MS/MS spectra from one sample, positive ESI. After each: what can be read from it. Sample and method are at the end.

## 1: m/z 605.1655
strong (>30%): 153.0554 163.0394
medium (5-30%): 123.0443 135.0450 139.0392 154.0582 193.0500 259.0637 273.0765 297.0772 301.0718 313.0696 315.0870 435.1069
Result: Likely formula C32H28O12 ([M+H]+, ion C32H29O12+). Likely class: Flavonoids. RT = 2.6 min.
Fragment ions: 123.0443: C7H7O2+ | 135.0450: C8H7O2+ | 139.0392: C7H7O3+ | 153.0554: C8H9O3+ | 163.0394: C9H7O3+ | 193.0500: C10H9O4+ | 273.0765: C15H13O5+ | 297.0772: C17H13O5+ | 301.0718: C16H13O6+ | 313.0696: C17H13O6+ | 315.0870: C17H15O6+ | 435.1069: C24H19O8+

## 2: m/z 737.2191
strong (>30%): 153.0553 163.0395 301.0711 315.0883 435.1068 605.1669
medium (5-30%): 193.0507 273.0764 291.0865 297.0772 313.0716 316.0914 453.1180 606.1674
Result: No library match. No formula scored well. Low-mass fragments fit 153.0553 C8H9O3+. RT = 2.7 min

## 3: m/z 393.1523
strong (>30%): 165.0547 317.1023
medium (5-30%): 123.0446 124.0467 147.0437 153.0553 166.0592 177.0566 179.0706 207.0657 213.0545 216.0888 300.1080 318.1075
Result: [M+H]+ of C16H20N6O6; best candidate, uncertain: COC(=O)NC(C(=O)OC)C(O)Cc1c(C)nc2n(C)c3nc[nH]c3c(=O)n12. A better scan would help confirm this. RT = 2.8 min.
Fragment ions: 123.0446: C7H7O2+ | 147.0437: C9H7O2+ | 153.0553: C8H9O3+ | 165.0547: C9H9O3+ | 179.0706: C10H11O3+ | 207.0657: C11H11O4+ | 216.0888: C10H10N5O+ | 300.1080: C14H14N5O3+ loss of C2H7NO3 | 317.1023: C15H15N3O5+•
Structure candidates for C16H20N6O6 [M+H]+, most likely first: 0.56 COC(=O)NC(C(=O)OC)C(O)Cc1c(C)nc2n(C)c3nc[nH]c3c(=O)n12 | 0.44 none of these

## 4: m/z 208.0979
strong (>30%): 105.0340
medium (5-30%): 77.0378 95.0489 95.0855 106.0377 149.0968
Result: Best ion formula, uncertain: C11H14NO3+. This spectrum alone may not be enough to confirm it. RT = 2.8 min.
Fragment ions: 77.0378: C6H5+ | 95.0489: C6H7O+ | 95.0855: C7H11+ | 105.0340: C7H5O+ | 149.0968: C10H13O+ loss of CHNO2

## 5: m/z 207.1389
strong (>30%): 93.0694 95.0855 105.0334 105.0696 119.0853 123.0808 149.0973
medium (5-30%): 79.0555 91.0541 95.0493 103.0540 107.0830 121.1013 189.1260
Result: Likely formula C13H18O2 ([M+H]+, ion C13H19O2+). RT = 2.8 min.
Fragment ions: 91.0541: C7H7+ | 93.0694: C7H9+ | 95.0493: C6H7O+ | 95.0855: C7H11+ | 103.0540: C8H7+ | 105.0334: C7H5O+ | 105.0696: C8H9+ | 119.0853: C9H11+ loss of C4H8O2 | 121.1013: C9H13+ loss of C4H6O2 | 123.0808: C8H11O+ loss of C5H8O
Structure candidates for C13H18O2 [M+H]+, most likely first: 0.06 4-Oxo-b-ionone, CC(=O)C=CC1=C(C)C(=O)CCC1(C)C | 0.04 3,5,5-trimethyl-4-[(E)-3-oxobut-1-enyl]cyclohex-3-en-1-one, CC(=O)C=CC1=C(C)CC(=O)CC1(C)C | 0.90 none of these

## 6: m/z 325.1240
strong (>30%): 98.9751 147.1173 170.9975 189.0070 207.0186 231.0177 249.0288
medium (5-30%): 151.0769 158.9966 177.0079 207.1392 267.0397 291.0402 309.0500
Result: Likely metal adduct ion. RT = 2.8 min

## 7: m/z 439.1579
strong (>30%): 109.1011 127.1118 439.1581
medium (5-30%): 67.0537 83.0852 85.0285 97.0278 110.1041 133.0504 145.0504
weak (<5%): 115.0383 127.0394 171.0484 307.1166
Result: Best ion formula, uncertain: C19H28NaO10+. This ion alone may not settle the call. RT = 2.9 min.
Fragment ions: 67.0537: C5H7+ | 83.0852: C6H11+ | 85.0285: C4H5O2+ | 97.0278: C5H5O2+ | 109.1011: C8H13+ | 115.0383: C5H7O3+ | 127.0394: C6H7O3+ | 127.1118: C8H15O+ | 133.0504: C5H9O4+ | 145.0504: C6H9O4+ | 307.1166: C14H20NaO6+ | 439.1581: C19H28NaO10+ precursor

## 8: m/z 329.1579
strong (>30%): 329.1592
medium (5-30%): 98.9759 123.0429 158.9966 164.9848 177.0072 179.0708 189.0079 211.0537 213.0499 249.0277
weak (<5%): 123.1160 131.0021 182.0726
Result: Composition C14H26NaO7+; not identified further. This ion alone may not settle the call. RT = 2.9 min

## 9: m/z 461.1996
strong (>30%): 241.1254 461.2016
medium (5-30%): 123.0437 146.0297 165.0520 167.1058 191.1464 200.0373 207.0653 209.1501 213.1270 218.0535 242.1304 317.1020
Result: Best ion formula, uncertain: C19H34NaO11+. This ion alone may not settle the call. RT = 2.9 min

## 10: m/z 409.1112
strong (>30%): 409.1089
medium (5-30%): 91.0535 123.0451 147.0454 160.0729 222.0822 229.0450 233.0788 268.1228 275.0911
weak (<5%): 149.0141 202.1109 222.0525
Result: Likely formula C17H22O10 ([M+Na]+, ion C17H22NaO10+). A better scan would help confirm this. RT = 2.9 min.
Fragment ions: 91.0535: C7H7+ | 123.0451: C7H7O2+ | 222.0525: C11H10O5+• | 233.0788: C11H14NaO4+ | 275.0911: C15H15O5+ | 409.1089: C17H22NaO10+ precursor

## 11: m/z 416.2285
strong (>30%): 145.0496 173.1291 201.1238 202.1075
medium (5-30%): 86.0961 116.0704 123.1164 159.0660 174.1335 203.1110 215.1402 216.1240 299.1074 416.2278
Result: Likely formula C20H33NO8 ([M+H]+, ion C20H34NO8+). A better scan would help confirm this. RT = 2.9 min.
Fragment ions: 86.0961: C5H12N+ | 116.0704: C5H10NO2+ | 123.1164: C9H15+ | 145.0496: C6H9O4+ | 159.0660: C7H11O4+ | 202.1075: C9H16NO4+ | 216.1240: C10H18NO4+ | 416.2278: C20H34NO8+ precursor

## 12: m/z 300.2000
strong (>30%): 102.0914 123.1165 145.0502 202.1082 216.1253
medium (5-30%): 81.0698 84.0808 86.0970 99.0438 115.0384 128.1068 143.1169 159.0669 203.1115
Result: Likely magnesium adduct ion: MgC12H31NO4Na+. RT = 3.0 min

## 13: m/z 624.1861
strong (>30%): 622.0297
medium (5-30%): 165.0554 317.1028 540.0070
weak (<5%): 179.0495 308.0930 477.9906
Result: Best ion formula, uncertain: C27H34N3O12S+. Some main peaks are unassigned, so the spectrum may be mixed. RT = 3.0 min

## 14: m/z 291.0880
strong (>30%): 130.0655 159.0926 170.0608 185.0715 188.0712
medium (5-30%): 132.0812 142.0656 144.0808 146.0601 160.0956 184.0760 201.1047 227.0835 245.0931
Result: Likely calcium adduct ion: CaC9H19N2O6+. RT = 3.1 min

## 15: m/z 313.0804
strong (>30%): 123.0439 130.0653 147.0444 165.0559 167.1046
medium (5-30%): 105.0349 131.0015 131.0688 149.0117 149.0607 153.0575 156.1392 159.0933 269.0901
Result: Best ion formula, uncertain: C14H14N2NaO5+. This ion alone may not settle the call. RT = 3.1 min.
Fragment ions: 123.0439: C7H7O2+ | 130.0653: C9H8N+ | 147.0444: C9H7O2+ | 149.0607: C9H9O2+ | 165.0559: C10H8NNa+• | 269.0901: C13H14N2NaO3+ loss of CO2

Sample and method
Source given for the study: food metagenome
Acquired on: maXis
Strain: apple variety Granny
Extract: methanol
Material: particulate matter from fermenting juice
Method: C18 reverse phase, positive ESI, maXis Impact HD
Latitude and longitude as deposited: 33.09 N, 116.64 W
Time: day 21 of fermentation
Study: GFOP - Food - Plate1-26;28
